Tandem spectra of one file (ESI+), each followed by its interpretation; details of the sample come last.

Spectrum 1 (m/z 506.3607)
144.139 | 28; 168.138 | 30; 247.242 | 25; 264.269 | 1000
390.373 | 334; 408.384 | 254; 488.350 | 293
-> Probably CerP 26:1;O2, C26H52NO6P, as [M+H]+. RT = 18.6 min.
Peak assignments: 264.269: C18H34N+; 408.384: C26H50NO2+ loss of H3PO4; 488.350: C26H51NO5P+ loss of H2O

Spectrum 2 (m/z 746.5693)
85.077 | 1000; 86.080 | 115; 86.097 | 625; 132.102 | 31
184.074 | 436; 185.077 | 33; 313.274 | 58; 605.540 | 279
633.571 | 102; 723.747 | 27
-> Tentative composition C41H81NO8P+. RT = 18.6 min.
Peak assignments: 86.097: C5H12N+; 313.274: C19H37O3+; 605.540: C38H71NO4+•; 633.571: C40H75NO4+•

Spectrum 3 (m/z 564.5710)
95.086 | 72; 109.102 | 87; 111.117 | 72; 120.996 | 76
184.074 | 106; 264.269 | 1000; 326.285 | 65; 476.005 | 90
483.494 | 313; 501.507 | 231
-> Tentative composition C37H74NO2+. RT = 18.6 min.
Peak assignments: 95.086: C7H11+; 109.102: C8H13+; 111.117: C8H15+; 264.269: C18H34N+; 483.494: C35H63+ loss of C2H11NO2

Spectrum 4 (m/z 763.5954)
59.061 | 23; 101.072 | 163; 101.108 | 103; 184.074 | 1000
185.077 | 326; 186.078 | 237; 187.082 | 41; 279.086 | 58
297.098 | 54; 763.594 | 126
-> Tentative composition C41H84N2O8P+. RT = 18.6 min.
Peak assignments: 101.072: C4H9N2O+; 101.108: C5H13N2+; 763.594: precursor

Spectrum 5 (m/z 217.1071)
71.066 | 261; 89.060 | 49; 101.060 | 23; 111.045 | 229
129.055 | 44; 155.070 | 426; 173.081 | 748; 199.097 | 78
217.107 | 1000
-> Tentatively Lactone G (AA-DEG), O=C1CCCCC(=O)OCCOCCO1 (C10H16O5, [M+H]+). This scan alone may not settle the call. RT = 18.7 min.
Candidates for C10H16O5 [M+H]+, with the chance of each: 0.58 Lactone G (AA-DEG), O=C1CCCCC(=O)OCCOCCO1; 0.42 not listed
Peak assignments: 89.060: C4H9O2+; 111.045: C6H7O2+; 129.055: C6H9O3+ loss of C4H8O2; 155.070: C8H11O3+ loss of C2H6O2; 173.081: C8H13O4+ loss of C2H4O; 199.097: C10H15O4+ loss of H2O; 217.107: precursor

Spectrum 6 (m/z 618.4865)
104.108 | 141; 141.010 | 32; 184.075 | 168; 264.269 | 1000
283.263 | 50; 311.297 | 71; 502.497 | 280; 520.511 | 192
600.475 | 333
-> Probably CerP 34:1;O2, C34H68NO6P, as [M+H]+. RT = 18.7 min.
Peak assignments: 104.108: C5H14NO+; 264.269: C18H34N+; 283.263: C18H35O2+; 520.511: C34H66NO2+ loss of H3PO4; 600.475: C34H67NO5P+ loss of H2O

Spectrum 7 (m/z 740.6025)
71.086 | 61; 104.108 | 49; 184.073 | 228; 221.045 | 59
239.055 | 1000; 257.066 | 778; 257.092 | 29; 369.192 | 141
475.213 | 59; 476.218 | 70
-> Tentative composition C43H82NO8+. RT = 18.8 min.
Peak assignments: 71.086: C5H11+; 221.045: C11H9O5+; 239.055: C11H11O6+; 257.066: C11H13O7+; 369.192: C19H29O7+

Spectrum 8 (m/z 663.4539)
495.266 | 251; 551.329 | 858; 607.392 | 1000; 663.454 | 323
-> Likely Tris(2,4-di-tert-butylphenyl)phosphate, CC(C)(C)c1ccc(OP(=O)(Oc2ccc(C(C)(C)C)cc2C(C)(C)C)Oc2ccc(C(C)(C)C)cc2C(C)(C)C)c(C(C)(C)C)c1 (C42H63O4P, [M+H]+). RT = 18.8 min.
Candidates for C42H63O4P [M+H]+, with the chance of each: 0.78 Tris(2,4-di-tert-butylphenyl)phosphate, CC(C)(C)c1ccc(OP(=O)(Oc2ccc(C(C)(C)C)cc2C(C)(C)C)Oc2ccc(C(C)(C)C)cc2C(C)(C)C)c(C(C)(C)C)c1; 0.22 not listed
Peak assignments: 495.266: C30H40O4P+; 551.329: C34H48O4P+; 607.392: C38H56O4P+ loss of C4H8; 663.454: precursor

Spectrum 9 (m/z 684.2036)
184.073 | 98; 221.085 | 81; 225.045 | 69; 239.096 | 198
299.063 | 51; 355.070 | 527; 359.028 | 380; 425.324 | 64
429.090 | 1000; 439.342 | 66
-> Reads as siloxane background ion. RT = 18.8 min

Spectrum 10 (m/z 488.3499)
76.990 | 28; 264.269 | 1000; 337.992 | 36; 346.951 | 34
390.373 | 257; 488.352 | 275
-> Probably CerP 26:1;O2, C26H52NO6P, as [M+H-H2O]+. RT = 18.8 min.
Peak assignments: 264.269: C18H34N+; 390.373: C26H48NO+ loss of H3PO4; 488.352: precursor

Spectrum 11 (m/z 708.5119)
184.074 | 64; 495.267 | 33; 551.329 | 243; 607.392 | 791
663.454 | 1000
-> Neutral losses: C2H7N to 663.454. Candidate ion formulas, none certain: C44H71NO4P+ 0.17. RT = 18.8 min

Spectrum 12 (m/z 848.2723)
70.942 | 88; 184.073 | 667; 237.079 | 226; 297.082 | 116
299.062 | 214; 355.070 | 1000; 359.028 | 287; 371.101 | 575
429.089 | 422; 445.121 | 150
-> Reads as siloxane background ion. RT = 18.8 min

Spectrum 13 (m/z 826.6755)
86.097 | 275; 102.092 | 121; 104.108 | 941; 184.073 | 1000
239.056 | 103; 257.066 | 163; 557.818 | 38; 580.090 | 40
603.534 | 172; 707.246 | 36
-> Fragments with one fitting formula: 104.108 C5H14NO+, 102.092 C5H12NO+, 86.097 C5H12N+. Possible markers: 104.108 (choline). RT = 18.8 min

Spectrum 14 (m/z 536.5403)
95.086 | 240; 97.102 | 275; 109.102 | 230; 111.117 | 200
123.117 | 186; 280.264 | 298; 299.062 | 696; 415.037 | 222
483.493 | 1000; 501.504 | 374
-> Neutral losses: H2O + NH3 to 501.504. Fragments with one fitting formula: 123.117 C9H15+, 111.117 C8H15+, 109.102 C8H13+, 97.102 C7H13+, 95.086 C7H11+. RT = 18.8 min

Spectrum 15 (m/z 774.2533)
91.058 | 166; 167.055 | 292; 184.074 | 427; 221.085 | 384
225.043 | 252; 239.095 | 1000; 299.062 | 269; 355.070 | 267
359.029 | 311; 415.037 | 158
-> Reads as siloxane background ion. RT = 18.8 min

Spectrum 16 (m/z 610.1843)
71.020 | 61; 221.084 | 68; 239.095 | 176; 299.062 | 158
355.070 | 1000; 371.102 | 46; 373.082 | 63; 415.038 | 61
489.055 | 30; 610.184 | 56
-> Reads as siloxane background ion. RT = 18.8 min

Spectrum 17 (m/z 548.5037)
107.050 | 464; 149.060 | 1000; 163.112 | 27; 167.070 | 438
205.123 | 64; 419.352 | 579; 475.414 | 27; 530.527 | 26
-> Likely Irganox 1076, CCCCCCCCCCCCCCCCCCOC(=O)CCc1cc(C(C)(C)C)c(O)c(C(C)(C)C)c1 or a close isomer (C35H62O3, [M+NH4]+). RT = 18.8 min.
Candidates for C35H62O3 [M+NH4]+, with the chance of each: 0.73 Irganox 1076, CCCCCCCCCCCCCCCCCCOC(=O)CCc1cc(C(C)(C)C)c(O)c(C(C)(C)C)c1; 0.05 octadecyl 3-(2,3-ditert-butyl-4-hydroxyphenyl)propanoate, CCCCCCCCCCCCCCCCCCOC(=O)CCc1ccc(O)c(C(C)(C)C)c1C(C)(C)C; 0.22 not listed
Peak assignments: 107.050: C7H7O+; 149.060: C9H9O2+; 167.070: C9H11O3+; 205.123: C13H17O2+; 419.352: C27H47O3+

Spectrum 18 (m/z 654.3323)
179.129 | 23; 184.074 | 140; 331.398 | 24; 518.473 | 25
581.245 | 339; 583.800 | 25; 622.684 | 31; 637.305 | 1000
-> Tentatively CC(C)(C)c1ccc(OP2(=O)OCC3(CO2)COP(=O)(Oc2ccc(C(C)(C)C)cc2C(C)(C)C)OC3)c(C(C)(C)C)c1 (C33H50O8P2, [M+NH4]+). This scan alone may not settle the call. RT = 18.9 min.
Candidates for C33H50O8P2 [M+NH4]+, with the chance of each: 0.57 CC(C)(C)c1ccc(OP2(=O)OCC3(CO2)COP(=O)(Oc2ccc(C(C)(C)C)cc2C(C)(C)C)OC3)c(C(C)(C)C)c1; 0.43 not listed
Peak assignments: 581.245: C29H43O8P2+ loss of C4H11N; 637.305: C33H51O8P2+ loss of NH3

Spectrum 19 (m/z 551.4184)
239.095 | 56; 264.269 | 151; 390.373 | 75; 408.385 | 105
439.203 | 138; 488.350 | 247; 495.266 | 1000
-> Tentative composition C28H60N2O6P+. Much of the strong signal is not assigned to this ion. RT = 18.9 min

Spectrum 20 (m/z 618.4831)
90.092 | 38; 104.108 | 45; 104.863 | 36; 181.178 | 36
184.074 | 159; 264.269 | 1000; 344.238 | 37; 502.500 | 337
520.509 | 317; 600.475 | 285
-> Probably CerP 34:1;O2, C34H68NO6P, as [M+H]+. RT = 18.9 min.
Peak assignments: 104.108: C5H14NO+; 264.269: C18H34N+; 520.509: C34H66NO2+ loss of H3PO4; 600.475: C34H67NO5P+ loss of H2O

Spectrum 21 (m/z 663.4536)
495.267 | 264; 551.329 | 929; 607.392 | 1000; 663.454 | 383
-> Likely Tris(2,4-di-tert-butylphenyl)phosphate, CC(C)(C)c1ccc(OP(=O)(Oc2ccc(C(C)(C)C)cc2C(C)(C)C)Oc2ccc(C(C)(C)C)cc2C(C)(C)C)c(C(C)(C)C)c1 (C42H63O4P, [M+H]+). RT = 18.9 min.
Candidates for C42H63O4P [M+H]+, with the chance of each: 0.78 Tris(2,4-di-tert-butylphenyl)phosphate, CC(C)(C)c1ccc(OP(=O)(Oc2ccc(C(C)(C)C)cc2C(C)(C)C)Oc2ccc(C(C)(C)C)cc2C(C)(C)C)c(C(C)(C)C)c1; 0.22 not listed
Peak assignments: 495.267: C30H40O4P+; 551.329: C34H48O4P+; 607.392: C38H56O4P+ loss of C4H8; 663.454: precursor

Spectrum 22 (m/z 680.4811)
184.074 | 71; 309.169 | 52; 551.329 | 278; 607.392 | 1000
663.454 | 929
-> Tentatively Tris(2,4-di-tert-butylphenyl)phosphate, CC(C)(C)c1ccc(OP(=O)(Oc2ccc(C(C)(C)C)cc2C(C)(C)C)Oc2ccc(C(C)(C)C)cc2C(C)(C)C)c(C(C)(C)C)c1 (C42H63O4P, [M+NH4]+). This scan alone may not settle the call. RT = 18.9 min.
Candidates for C42H63O4P [M+NH4]+, with the chance of each: 0.67 Tris(2,4-di-tert-butylphenyl)phosphate, CC(C)(C)c1ccc(OP(=O)(Oc2ccc(C(C)(C)C)cc2C(C)(C)C)Oc2ccc(C(C)(C)C)cc2C(C)(C)C)c(C(C)(C)C)c1; 0.33 not listed
Peak assignments: 551.329: C34H48O4P+; 607.392: C38H56O4P+ loss of C4H11N; 663.454: C42H64O4P+ loss of NH3

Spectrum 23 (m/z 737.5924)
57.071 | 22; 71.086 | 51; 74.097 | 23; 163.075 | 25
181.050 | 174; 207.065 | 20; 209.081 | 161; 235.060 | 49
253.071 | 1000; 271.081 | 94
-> Tentative composition C44H81O8+. RT = 18.9 min.
Peak assignments: 71.086: C5H11+; 181.050: C9H9O4+; 209.081: C11H13O4+; 235.060: C12H11O5+; 253.071: C12H13O6+; 271.081: C12H15O7+

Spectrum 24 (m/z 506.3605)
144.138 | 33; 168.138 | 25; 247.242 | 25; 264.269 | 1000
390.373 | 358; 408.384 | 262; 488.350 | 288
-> Probably CerP 26:1;O2, C26H52NO6P, as [M+H]+. RT = 19.0 min.
Peak assignments: 264.269: C18H34N+; 408.384: C26H50NO2+ loss of H3PO4; 488.350: C26H51NO5P+ loss of H2O

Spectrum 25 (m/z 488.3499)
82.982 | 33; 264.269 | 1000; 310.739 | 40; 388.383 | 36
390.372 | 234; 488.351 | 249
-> Probably CerP 26:1;O2, C26H52NO6P, as [M+H-H2O]+. RT = 19.0 min.
Peak assignments: 264.269: C18H34N+; 488.351: precursor

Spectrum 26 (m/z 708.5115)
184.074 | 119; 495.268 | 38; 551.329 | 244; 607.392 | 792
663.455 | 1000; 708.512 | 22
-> Neutral losses: C2H7N to 663.455. Candidate ion formulas, none certain: C44H71NO4P+ 0.14. RT = 19.0 min

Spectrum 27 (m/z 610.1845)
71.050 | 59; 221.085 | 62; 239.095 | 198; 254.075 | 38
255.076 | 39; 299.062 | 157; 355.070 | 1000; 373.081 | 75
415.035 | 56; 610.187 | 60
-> Reads as siloxane background ion. RT = 19.0 min

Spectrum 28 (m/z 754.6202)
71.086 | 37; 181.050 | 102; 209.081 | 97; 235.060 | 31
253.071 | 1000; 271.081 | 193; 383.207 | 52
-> Tentative composition C44H84NO8+. RT = 19.0 min.
Peak assignments: 181.050: C9H9O4+; 209.081: C11H13O4+; 253.071: C12H13O6+; 271.081: C12H15O7+; 383.207: C20H31O7+

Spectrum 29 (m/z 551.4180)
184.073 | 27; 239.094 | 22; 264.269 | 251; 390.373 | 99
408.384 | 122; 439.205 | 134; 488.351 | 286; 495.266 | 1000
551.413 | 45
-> Tentative composition C28H60N2O6P+. RT = 19.1 min

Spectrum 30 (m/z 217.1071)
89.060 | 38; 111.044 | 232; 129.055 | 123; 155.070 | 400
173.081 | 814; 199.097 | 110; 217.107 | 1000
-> Composition C10H17O5+; not identified further. This scan alone may not settle the call. RT = 19.1 min.
Peak assignments: 89.060: C4H9O2+; 111.044: C6H7O2+; 129.055: C6H9O3+ loss of C4H8O2; 155.070: C8H11O3+ loss of C2H6O2; 173.081: C8H13O4+ loss of C2H4O; 199.097: C10H15O4+ loss of H2O; 217.107: precursor

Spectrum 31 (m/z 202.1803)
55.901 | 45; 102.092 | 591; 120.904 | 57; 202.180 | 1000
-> C11H24NO2+; most likely C11H23NO2 as [M+H]+. No structure assigned. RT = 19.1 min.
Candidates for C11H23NO2 [M+H]+, with the chance of each: 0.21 4-Hydroxy-1-(2-hydroxyethyl)-2,2,6,6-tetramethylpiperidine, CC1(C)CC(O)CC(C)(C)N1CCO; 0.79 not listed
Peak assignments: 102.092: C5H12NO+; 202.180: precursor

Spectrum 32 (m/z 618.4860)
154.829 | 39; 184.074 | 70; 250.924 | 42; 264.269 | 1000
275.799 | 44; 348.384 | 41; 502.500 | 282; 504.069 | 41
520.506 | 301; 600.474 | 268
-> Probably CerP 34:1;O2, C34H68NO6P, as [M+H]+. This scan alone may not settle the call. RT = 19.1 min.
Peak assignments: 264.269: C18H34N+; 600.474: C34H67NO5P+ loss of H2O

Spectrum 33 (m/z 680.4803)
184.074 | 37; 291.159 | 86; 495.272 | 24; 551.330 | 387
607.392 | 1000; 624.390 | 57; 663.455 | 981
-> Tentatively Tris(2,4-di-tert-butylphenyl)phosphate, CC(C)(C)c1ccc(OP(=O)(Oc2ccc(C(C)(C)C)cc2C(C)(C)C)Oc2ccc(C(C)(C)C)cc2C(C)(C)C)c(C(C)(C)C)c1 (C42H63O4P, [M+NH4]+). Class: Organic phosphoric acids and derivatives. This scan alone may not settle the call. RT = 19.1 min.
Candidates for C42H63O4P [M+NH4]+, with the chance of each: 0.67 Tris(2,4-di-tert-butylphenyl)phosphate, CC(C)(C)c1ccc(OP(=O)(Oc2ccc(C(C)(C)C)cc2C(C)(C)C)Oc2ccc(C(C)(C)C)cc2C(C)(C)C)c(C(C)(C)C)c1; 0.03 tris(3,5-ditert-butylphenyl) phosphate, CC(C)(C)c1cc(OP(=O)(Oc2cc(C(C)(C)C)cc(C(C)(C)C)c2)Oc2cc(C(C)(C)C)cc(C(C)(C)C)c2)cc(C(C)(C)C)c1; 0.30 not listed
Peak assignments: 551.330: C34H48O4P+; 607.392: C38H56O4P+ loss of C4H11N; 663.455: C42H64O4P+ loss of NH3

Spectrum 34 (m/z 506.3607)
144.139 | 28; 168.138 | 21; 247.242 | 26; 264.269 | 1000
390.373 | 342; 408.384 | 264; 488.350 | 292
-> Probably CerP 26:1;O2, C26H52NO6P, as [M+H]+. RT = 19.1 min.
Peak assignments: 264.269: C18H34N+; 408.384: C26H50NO2+ loss of H3PO4; 488.350: C26H51NO5P+ loss of H2O

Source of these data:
Instrument: Q Exactive
Study design: LC-MS/MS data from mouse whole brain lipid extracts and lipid standard mixes were acquired to support FDR-controlled metabolite annotation for imaging mass spectrometry. The runs differ mainly in collision energy and sample type (brain extract vs standard mix).
Preparation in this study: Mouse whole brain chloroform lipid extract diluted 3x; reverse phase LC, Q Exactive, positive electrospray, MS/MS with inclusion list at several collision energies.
Run details: material: lipid standard mix; run type: standard
Project: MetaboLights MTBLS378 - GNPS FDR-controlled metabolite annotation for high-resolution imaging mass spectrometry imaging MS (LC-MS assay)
